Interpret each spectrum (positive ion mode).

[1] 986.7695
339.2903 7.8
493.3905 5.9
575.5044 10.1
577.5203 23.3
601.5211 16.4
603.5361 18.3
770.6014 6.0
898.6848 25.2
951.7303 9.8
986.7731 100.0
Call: Neutral losses: H2O + NH3 to 951.7303. No formula scored well. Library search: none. Elutes at 9.4 min. Collision energy 35.

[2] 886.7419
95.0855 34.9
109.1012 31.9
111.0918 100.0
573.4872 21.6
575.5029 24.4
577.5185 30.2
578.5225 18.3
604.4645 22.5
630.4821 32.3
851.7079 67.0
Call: Low-mass fragments fit 111.0918 C6H11N2+, 109.1012 C8H13+, 95.0855 C7H11+. No formula scored well. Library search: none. Elutes at 9.4 min. Collision energy 35.

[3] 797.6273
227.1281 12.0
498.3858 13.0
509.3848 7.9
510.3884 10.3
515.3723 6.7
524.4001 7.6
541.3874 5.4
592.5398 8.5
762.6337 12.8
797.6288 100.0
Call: Ion formula probably C48H86NaO7+. Likely class: Glycerolipids. This scan alone may not settle the call. Confidence 0.81. The spectrum may be mixed. Elutes at 9.4 min. Collision energy 35.
Annotated peaks: 227.1281 C12H19O4+; 509.3848 C30H53O6+; 541.3874 C32H54NaO5+; 797.6288 C48H86NaO7+ precursor

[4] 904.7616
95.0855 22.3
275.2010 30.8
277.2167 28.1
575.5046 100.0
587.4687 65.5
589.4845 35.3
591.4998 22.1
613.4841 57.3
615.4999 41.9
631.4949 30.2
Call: Ion formula probably C55H102NO8+. Elutes at 9.5 min. Collision energy 35.
Annotated peaks: 95.0855 C7H11+; 275.2010 C18H27O2+; 277.2167 C18H29O2+; 575.5046 C37H67O4+; 587.4687 C37H63O5+; 589.4845 C37H65O5+; 591.4998 C37H67O5+; 615.4999 C39H67O5+; 631.4949 C39H67O6+

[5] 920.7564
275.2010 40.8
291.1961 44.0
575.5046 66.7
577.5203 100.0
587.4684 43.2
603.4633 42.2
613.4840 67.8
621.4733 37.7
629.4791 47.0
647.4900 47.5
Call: Ion C55H102NO9+, likely [M+NH4]+ of C55H98O9; structure open. Likely class: Glycerolipids. Confidence 0.85. Elutes at 9.5 min. Collision energy 35.
Annotated peaks: 275.2010 C18H27O2+; 291.1961 C18H27O3+; 575.5046 C37H67O4+; 577.5203 C37H69O4+; 587.4684 C37H63O5+; 603.4633 C37H63O6+; 621.4733 C37H65O7+; 647.4900 C39H67O7+

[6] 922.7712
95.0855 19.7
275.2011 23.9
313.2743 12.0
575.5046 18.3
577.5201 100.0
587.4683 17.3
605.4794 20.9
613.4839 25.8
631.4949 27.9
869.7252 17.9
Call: Ion C55H104NO9+, likely [M+NH4]+ of C55H100O9; structure open. Likely class: Glycerolipids. Confidence 0.81. Elutes at 9.5 min. Collision energy 35.
Annotated peaks: 95.0855 C7H11+; 275.2011 C18H27O2+; 313.2743 C19H37O3+; 575.5046 C37H67O4+; 577.5201 C37H69O4+; 605.4794 C37H65O6+; 869.7252 C55H97O7+ (2 H2O + NH3 lost)

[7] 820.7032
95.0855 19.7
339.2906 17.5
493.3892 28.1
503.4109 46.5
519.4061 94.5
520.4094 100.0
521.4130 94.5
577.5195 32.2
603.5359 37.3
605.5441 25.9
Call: Ion formula probably C50H94NO7+. Likely class: Glycerolipids. Confidence 0.86. Elutes at 9.5 min. Collision energy 35.
Annotated peaks: 95.0855 C7H11+; 339.2906 C21H39O3+; 493.3892 C30H53O5+; 503.4109 C32H55O4+; 519.4061 C32H55O5+; 577.5195 C37H69O4+; 603.5359 C39H71O4+

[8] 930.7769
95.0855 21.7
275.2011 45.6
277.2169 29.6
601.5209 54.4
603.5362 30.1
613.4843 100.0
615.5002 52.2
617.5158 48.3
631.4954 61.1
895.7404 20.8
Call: Ion formula probably C57H104NO8+. Elutes at 9.5 min. Collision energy 35.
Annotated peaks: 95.0855 C7H11+; 275.2011 C18H27O2+; 277.2169 C18H29O2+; 601.5209 C39H69O4+; 603.5362 C39H71O4+; 613.4843 C39H65O5+; 615.5002 C39H67O5+; 617.5158 C39H69O5+; 631.4954 C39H67O6+; 895.7404 C57H99O7+ (H2O + NH3 lost)

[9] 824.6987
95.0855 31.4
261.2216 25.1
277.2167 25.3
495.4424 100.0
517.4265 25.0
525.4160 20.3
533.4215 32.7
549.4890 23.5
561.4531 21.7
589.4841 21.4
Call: Ion formula probably C49H94NO8+. Elutes at 9.5 min. Collision energy 35.
Annotated peaks: 95.0855 C7H11+; 261.2216 C18H29O+; 277.2167 C18H29O2+; 495.4424 C31H59O4+; 525.4160 C31H57O6+; 549.4890 C35H65O4+

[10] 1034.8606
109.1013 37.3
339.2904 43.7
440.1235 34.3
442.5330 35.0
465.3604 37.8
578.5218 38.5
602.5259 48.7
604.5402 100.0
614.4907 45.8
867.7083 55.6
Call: Low-mass fragments fit 109.1013 C8H13+. No formula scored well. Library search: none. Elutes at 9.5 min. Collision energy 35.

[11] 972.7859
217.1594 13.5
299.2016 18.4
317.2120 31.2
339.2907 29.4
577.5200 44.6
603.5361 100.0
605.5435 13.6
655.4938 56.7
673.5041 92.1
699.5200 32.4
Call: Ion formula probably C57H107NNaO9+. This ion alone may not settle the call. Confidence 0.72. Elutes at 9.5 min. Collision energy 35.
Annotated peaks: 217.1594 C15H21O+; 299.2016 C20H27O2+; 317.2120 C20H29O3+; 339.2907 C21H39O3+; 577.5200 C37H69O4+; 603.5361 C39H71O4+; 655.4938 C39H68NaO6+; 673.5041 C39H70NaO7+; 699.5200 C41H72NaO7+

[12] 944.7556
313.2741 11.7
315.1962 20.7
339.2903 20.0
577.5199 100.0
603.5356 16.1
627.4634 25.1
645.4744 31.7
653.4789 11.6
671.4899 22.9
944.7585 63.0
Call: Ion formula probably C55H103NNaO9+. This ion alone may not settle the call. Confidence 0.78. Elutes at 9.5 min. Collision energy 35.
Annotated peaks: 313.2741 C19H37O3+; 315.1962 C20H27O3+; 339.2903 C21H39O3+; 577.5199 C37H69O4+; 603.5356 C39H71O4+; 944.7585 C55H103NNaO9+ precursor

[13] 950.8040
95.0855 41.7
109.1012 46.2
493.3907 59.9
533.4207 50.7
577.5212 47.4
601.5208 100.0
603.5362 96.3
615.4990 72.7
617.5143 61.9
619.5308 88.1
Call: Ion formula probably C57H108NO9+. This ion alone may not settle the call. Confidence 0.63. Elutes at 9.5 min. Collision energy 35.
Annotated peaks: 95.0855 C7H11+; 109.1012 C8H13+; 493.3907 C30H53O5+; 533.4207 C33H57O5+; 577.5212 C37H69O4+; 601.5208 C39H69O4+; 603.5362 C39H71O4+; 617.5143 C39H69O5+; 619.5308 C39H71O5+

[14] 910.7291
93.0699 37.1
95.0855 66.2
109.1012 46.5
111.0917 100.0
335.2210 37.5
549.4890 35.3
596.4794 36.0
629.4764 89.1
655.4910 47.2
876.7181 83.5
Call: Low-mass fragments fit 111.0917 C6H11N2+, 109.1012 C8H13+, 95.0855 C7H11+, 93.0699 C7H9+. No formula scored well. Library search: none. Elutes at 9.5 min. Collision energy 35.

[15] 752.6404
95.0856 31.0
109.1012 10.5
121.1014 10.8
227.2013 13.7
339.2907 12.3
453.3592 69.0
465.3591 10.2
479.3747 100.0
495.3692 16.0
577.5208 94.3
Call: Ion formula probably C45H86NO7+. Elutes at 9.5 min. Collision energy 35.
Annotated peaks: 95.0856 C7H11+; 109.1012 C8H13+; 227.2013 C14H27O2+; 339.2907 C21H39O3+; 453.3592 C27H49O5+; 465.3591 C28H49O5+; 479.3747 C29H51O5+; 495.3692 C29H51O6+; 577.5208 C37H69O4+ (C8H17NO3 lost)

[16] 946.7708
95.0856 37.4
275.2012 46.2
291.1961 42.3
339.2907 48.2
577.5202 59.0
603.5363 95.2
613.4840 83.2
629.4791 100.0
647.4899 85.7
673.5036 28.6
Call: Ion formula probably C57H104NO9+. Elutes at 9.5 min. Collision energy 35.
Annotated peaks: 95.0856 C7H11+; 275.2012 C18H27O2+; 291.1961 C18H27O3+; 339.2907 C21H39O3+; 577.5202 C37H69O4+; 603.5363 C39H71O4+; 613.4840 C39H65O5+; 629.4791 C39H65O6+; 647.4899 C39H67O7+; 673.5036 C41H69O7+

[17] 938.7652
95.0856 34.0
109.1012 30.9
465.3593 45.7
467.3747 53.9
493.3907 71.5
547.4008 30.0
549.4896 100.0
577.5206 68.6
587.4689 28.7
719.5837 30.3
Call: Low-mass fragments fit 109.1012 C8H13+, 95.0856 C7H11+. No formula scored well. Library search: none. Elutes at 9.5 min. Collision energy 35.

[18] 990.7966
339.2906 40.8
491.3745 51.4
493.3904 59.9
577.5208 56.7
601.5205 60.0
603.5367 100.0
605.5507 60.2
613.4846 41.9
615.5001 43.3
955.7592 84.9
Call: Neutral losses: H2O + NH3 to 955.7592. No formula scored well. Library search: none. Elutes at 9.5 min. Collision energy 35.

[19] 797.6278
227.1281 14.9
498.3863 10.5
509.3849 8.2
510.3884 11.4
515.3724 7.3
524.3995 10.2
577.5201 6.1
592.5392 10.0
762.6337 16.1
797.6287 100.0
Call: Ion formula probably C48H86NaO7+. Likely class: Glycerolipids. This scan alone may not settle the call. Confidence 0.81. The spectrum may be mixed. Elutes at 9.5 min. Collision energy 35.
Annotated peaks: 227.1281 C12H19O4+; 509.3849 C30H53O6+; 577.5201 C37H69O4+; 797.6287 C48H86NaO7+ precursor

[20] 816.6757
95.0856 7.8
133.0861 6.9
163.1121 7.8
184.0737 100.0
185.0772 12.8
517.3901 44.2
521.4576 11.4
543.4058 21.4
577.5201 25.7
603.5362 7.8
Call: Low-mass fragments fit 163.1121 C11H15O+, 133.0861 C6H13O3+, 95.0856 C7H11+. No formula scored well. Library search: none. Elutes at 9.5 min. Collision energy 35.

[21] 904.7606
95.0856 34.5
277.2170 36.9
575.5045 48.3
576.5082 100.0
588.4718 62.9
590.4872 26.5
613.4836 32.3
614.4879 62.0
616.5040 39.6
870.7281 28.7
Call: Ion formula probably C55H102NO8+. Likely class: Glycerolipids. Confidence 0.89. Elutes at 9.5 min. Collision energy 35.
Annotated peaks: 95.0856 C7H11+; 277.2170 C18H29O2+; 575.5045 C37H67O4+; 616.5040 C39H68O5+•; 870.7281 C55H98O7+•

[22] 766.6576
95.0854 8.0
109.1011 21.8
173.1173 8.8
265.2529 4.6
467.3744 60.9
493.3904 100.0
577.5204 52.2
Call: Ion formula probably C46H88NO7+. Elutes at 9.5 min. Collision energy 35.
Annotated peaks: 95.0854 C7H11+; 109.1011 C8H13+; 173.1173 C9H17O3+; 265.2529 C18H33O+; 467.3744 C28H51O5+; 493.3904 C30H53O5+; 577.5204 C37H69O4+ (C9H19NO3 lost)

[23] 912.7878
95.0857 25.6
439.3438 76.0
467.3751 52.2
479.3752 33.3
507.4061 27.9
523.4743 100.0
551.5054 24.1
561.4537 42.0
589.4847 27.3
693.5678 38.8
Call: Low-mass fragments fit 95.0857 C7H11+. No formula scored well. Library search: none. Elutes at 9.5 min. Collision energy 35.

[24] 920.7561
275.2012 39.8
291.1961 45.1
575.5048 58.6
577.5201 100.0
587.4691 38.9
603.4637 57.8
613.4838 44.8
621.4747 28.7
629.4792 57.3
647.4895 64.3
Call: Ion C55H102NO9+, likely [M+NH4]+ of C55H98O9; structure open. Likely class: Glycerolipids. Confidence 0.86. Elutes at 9.5 min. Collision energy 35.
Annotated peaks: 275.2012 C18H27O2+; 291.1961 C18H27O3+; 575.5048 C37H67O4+; 577.5201 C37H69O4+; 587.4691 C37H63O5+; 603.4637 C37H63O6+; 621.4747 C37H65O7+; 647.4895 C39H67O7+

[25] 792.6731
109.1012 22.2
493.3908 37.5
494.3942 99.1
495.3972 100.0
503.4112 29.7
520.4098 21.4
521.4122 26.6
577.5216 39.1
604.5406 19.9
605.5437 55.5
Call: Ion formula probably C48H90NO7+. Elutes at 9.5 min. Collision energy 35.

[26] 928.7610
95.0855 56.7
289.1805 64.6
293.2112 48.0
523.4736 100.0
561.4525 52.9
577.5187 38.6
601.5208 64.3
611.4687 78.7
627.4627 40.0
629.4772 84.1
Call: Ion formula probably C57H102NO8+. Elutes at 9.5 min. Collision energy 35.
Annotated peaks: 95.0855 C7H11+; 289.1805 C18H25O3+; 293.2112 C18H29O3+; 523.4736 C33H63O4+; 561.4525 C35H61O5+; 577.5187 C37H69O4+; 601.5208 C39H69O4+; 611.4687 C39H63O5+; 627.4627 C39H63O6+; 629.4772 C39H65O6+

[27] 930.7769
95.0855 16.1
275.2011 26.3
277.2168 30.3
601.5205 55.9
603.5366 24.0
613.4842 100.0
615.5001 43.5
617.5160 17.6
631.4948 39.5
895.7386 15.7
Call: Ion formula probably C57H104NO8+. Elutes at 9.5 min. Collision energy 35.
Annotated peaks: 95.0855 C7H11+; 275.2011 C18H27O2+; 277.2168 C18H29O2+; 601.5205 C39H69O4+; 603.5366 C39H71O4+; 613.4842 C39H65O5+; 615.5001 C39H67O5+; 617.5160 C39H69O5+; 631.4948 C39H67O6+; 895.7386 C57H99O7+ (H2O + NH3 lost)

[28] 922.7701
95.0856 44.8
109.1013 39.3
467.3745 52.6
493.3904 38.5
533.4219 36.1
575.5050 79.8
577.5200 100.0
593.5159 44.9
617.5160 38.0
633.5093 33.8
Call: Ion C55H104NO9+, likely [M+NH4]+ of C55H100O9; structure open. This scan alone may not settle the call. Confidence 0.76. Elutes at 9.5 min. Collision energy 35.
Annotated peaks: 95.0856 C7H11+; 109.1013 C8H13+; 467.3745 C28H51O5+; 493.3904 C30H53O5+; 533.4219 C33H57O5+; 575.5050 C37H67O4+; 577.5200 C37H69O4+; 593.5159 C37H69O5+; 617.5160 C39H69O5+; 633.5093 C39H69O6+

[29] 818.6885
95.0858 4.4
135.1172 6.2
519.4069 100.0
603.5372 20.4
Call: Ion formula probably C50H92NO7+. Elutes at 9.5 min. Collision energy 35.
Annotated peaks: 95.0858 C7H11+; 519.4069 C32H55O5+; 603.5372 C39H71O4+

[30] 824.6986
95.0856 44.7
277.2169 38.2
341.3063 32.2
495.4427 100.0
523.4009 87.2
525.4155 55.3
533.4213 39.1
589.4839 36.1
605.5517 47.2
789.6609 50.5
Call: Ion formula probably C49H94NO8+. Elutes at 9.5 min. Collision energy 35.
Annotated peaks: 95.0856 C7H11+; 277.2169 C18H29O2+; 341.3063 C21H41O3+; 495.4427 C31H59O4+; 523.4009 C31H55O6+; 525.4155 C31H57O6+; 605.5517 C39H73O4+; 789.6609 C49H89O7+ (H2O + NH3 lost)

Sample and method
Source: Homo sapiens
Acquired on: Obitrap ID-X Tribrid
Method: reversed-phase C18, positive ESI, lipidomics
Time: 2-10 days (fresh, pre-placement)
Material: tibial bone
Decomposition stage: Fresh
Clinical group: deceased body donor
Title: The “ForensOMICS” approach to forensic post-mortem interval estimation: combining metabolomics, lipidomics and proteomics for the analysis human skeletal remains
